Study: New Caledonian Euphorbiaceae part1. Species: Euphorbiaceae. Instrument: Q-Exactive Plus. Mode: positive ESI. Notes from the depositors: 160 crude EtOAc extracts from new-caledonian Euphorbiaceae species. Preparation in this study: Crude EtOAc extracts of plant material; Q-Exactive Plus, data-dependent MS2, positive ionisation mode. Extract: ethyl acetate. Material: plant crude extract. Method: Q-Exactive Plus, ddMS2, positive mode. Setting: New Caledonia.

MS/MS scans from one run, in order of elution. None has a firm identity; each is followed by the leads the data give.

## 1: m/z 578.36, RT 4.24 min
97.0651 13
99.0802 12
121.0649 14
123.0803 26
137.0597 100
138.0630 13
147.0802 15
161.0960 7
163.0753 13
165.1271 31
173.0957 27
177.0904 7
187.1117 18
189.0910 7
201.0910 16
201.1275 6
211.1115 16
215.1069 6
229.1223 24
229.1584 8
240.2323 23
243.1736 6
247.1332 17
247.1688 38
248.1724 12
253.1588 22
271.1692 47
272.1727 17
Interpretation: Low-mass fragments fit 123.0803 C8H11O+, 121.0649 C8H9O+, 99.0802 C6H11O+, 97.0651 C6H9O+.

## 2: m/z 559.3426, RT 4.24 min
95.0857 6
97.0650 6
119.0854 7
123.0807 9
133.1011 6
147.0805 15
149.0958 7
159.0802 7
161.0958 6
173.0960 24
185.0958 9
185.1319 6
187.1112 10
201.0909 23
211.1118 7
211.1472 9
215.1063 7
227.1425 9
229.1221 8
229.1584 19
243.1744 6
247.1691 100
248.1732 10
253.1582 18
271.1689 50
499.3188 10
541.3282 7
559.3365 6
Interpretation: Low-mass fragments fit 123.0807 C8H11O+, 119.0854 C9H11+, 97.0650 C6H9O+, 95.0857 C7H11+.

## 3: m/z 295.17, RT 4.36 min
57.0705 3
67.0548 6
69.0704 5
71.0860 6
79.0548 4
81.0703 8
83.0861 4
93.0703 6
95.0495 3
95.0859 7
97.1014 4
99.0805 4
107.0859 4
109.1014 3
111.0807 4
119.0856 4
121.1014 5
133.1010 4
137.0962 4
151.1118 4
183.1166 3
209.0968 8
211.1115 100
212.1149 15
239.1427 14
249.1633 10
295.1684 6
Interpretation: Low-mass fragments fit 95.0859 C7H11+, 93.0703 C7H9+, 81.0703 C6H9+, 71.0860 C5H11+, 69.0704 C5H9+, 67.0548 C5H7+.
